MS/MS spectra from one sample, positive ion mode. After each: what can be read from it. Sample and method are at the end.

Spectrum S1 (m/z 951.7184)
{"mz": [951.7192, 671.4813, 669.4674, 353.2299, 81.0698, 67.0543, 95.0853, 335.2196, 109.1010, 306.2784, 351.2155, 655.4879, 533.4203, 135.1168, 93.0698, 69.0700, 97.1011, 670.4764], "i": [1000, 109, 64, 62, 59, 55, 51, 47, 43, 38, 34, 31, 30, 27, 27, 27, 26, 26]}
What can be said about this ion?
By mass alone: 135.1168 C10H15+, 109.1010 C8H13+, 97.1011 C7H13+, 95.0853 C7H11+, 93.0698 C7H9+, 81.0698 C6H9+, 69.0700 C5H9+, 67.0543 C5H7+. Elutes at 710 s.

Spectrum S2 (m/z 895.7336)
{"mz": [895.7338, 81.0698, 95.0854, 67.0543, 109.1011, 613.4798, 93.0697, 639.4958, 87.0438, 69.0699, 121.1009, 277.2154, 599.5025, 614.4844, 319.2234, 107.0855, 97.1012, 135.1165], "i": [1000, 272, 255, 205, 185, 183, 159, 139, 136, 125, 118, 105, 104, 98, 94, 90, 89, 88], "assignment": ["C55H100NaO7+ (precursor)", "C6H9+", "C7H11+", "C5H7+", "C8H13+", "", "C7H9+", "C39H68NaO5+", "C4H7O2+", "C5H9+", "C9H13+", "C18H29O2+", "C39H67O4+", "", "C18H32NaO3+", "C8H11+", "C7H13+", "C10H15+"]}
Annotation?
Best ion formula, uncertain: C55H100NaO7+. Elutes at 711 s.

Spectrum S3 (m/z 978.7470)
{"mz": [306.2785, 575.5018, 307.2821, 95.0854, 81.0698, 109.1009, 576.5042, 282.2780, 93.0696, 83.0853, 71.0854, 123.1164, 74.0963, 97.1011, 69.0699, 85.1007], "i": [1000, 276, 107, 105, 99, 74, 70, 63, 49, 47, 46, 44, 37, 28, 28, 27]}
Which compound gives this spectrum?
By mass alone: 109.1009 C8H13+, 95.0854 C7H11+, 81.0698 C6H9+. Elutes at 711 s.

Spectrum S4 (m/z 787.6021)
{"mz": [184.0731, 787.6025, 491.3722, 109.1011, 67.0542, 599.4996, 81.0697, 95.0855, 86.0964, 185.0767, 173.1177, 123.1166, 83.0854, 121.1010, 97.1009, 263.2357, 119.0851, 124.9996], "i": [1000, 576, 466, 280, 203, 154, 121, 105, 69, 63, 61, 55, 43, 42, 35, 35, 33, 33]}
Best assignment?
By mass alone: 123.1166 C9H15+, 109.1011 C8H13+, 95.0855 C7H11+, 86.0964 C5H12N+, 81.0697 C6H9+, 67.0542 C5H7+. Elutes at 712 s.

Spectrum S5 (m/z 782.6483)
{"mz": [309.2781, 307.2625, 184.0731, 95.0854, 81.0698, 67.0542, 109.1010, 467.3716, 310.2816, 69.0698, 83.0853, 509.3831, 97.1011, 57.0701, 308.2671, 123.1168, 55.0545, 491.3716], "i": [1000, 463, 243, 207, 187, 181, 181, 119, 113, 83, 79, 65, 61, 59, 51, 47, 42, 39], "assignment": ["C20H37O2+", "C20H35O2+", "C9H12O4+•", "C7H11+", "C6H9+", "C5H7+", "C8H13+", "C28H51O5+", "", "C5H9+", "C6H11+", "C30H53O6+", "C7H13+", "C4H9+", "", "C9H15+", "C4H7+", ""]}
What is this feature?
Best ion formula, uncertain: C46H88NO8+. Elutes at 713 s.

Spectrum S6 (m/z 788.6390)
{"mz": [491.3721, 109.1010, 67.0543, 81.0698, 95.0854, 599.5023, 492.3755, 173.1170, 184.0730, 93.0697, 83.0854, 600.5056, 263.2363, 123.1166, 119.0853, 69.0699, 121.1010, 107.0854], "i": [1000, 574, 445, 298, 249, 248, 226, 164, 117, 86, 80, 76, 75, 73, 68, 61, 60, 54], "assignment": ["C30H51O5+", "C8H13+", "C5H7+", "C6H9+", "C7H11+", "C39H67O4+", "", "C9H17O3+", "C9H12O4+•", "C7H9+", "C6H11+", "", "C18H31O+", "C9H15+", "C9H11+", "C5H9+", "C9H13+", "C8H11+"]}
Best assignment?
C48H86NO7+; most likely C48H82O7 as [M+NH4]+. No structure assigned. Likely class: Glycerolipids. Confidence 0.93. Elutes at 713 s.

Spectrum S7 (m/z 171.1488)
{"mz": [171.1489, 89.0708, 72.0443, 83.0854, 100.1119, 130.1589, 55.0544], "i": [1000, 576, 289, 69, 56, 52, 18], "assignment": ["C9H19N2O+ (precursor)", "C3H9N2O+", "C3H6NO+", "C6H11+", "C6H14N+", "", ""]}
Identity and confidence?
Tentatively 3-Cyclohexyl-1,1-dimethylurea, CN(C)C(=O)NC1CCCCC1 (C9H18N2O, [M+H]+). Confidence 0.53. Elutes at 715 s.
Ranked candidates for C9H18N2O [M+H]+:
3-Cyclohexyl-1,1-dimethylurea, CN(C)C(=O)NC1CCCCC1, p=53%
not listed, p=47%

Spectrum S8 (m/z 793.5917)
{"mz": [793.5932, 513.3536, 67.0543, 109.1010, 195.0989, 81.0698, 95.0854, 621.4839, 93.0698, 69.0699, 121.1009, 491.3722, 514.3572, 79.0542, 83.0854, 135.1169, 123.1164, 599.5018], "i": [1000, 238, 170, 167, 149, 147, 109, 55, 49, 47, 43, 43, 40, 36, 35, 34, 33, 32], "assignment": ["C48H82NaO7+ (precursor)", "C30H50NaO5+", "C5H7+", "C8H13+", "C9H16NaO3+", "C6H9+", "C7H11+", "C39H66NaO4+", "C7H9+", "C5H9+", "C9H13+", "C30H51O5+", "", "C6H7+", "C6H11+", "C10H15+", "C9H15+", ""]}
Identity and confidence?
Best ion formula, uncertain: C48H82NaO7+. Elutes at 715 s.

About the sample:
Species: Alternaria
Instrument: Q Exactive
Preparation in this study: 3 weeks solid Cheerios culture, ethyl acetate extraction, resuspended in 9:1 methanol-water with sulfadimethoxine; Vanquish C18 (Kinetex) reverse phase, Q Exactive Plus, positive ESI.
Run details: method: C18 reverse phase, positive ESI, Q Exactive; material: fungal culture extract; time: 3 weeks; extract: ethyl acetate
Dataset: Chemical and Genetic Fungal Diversity
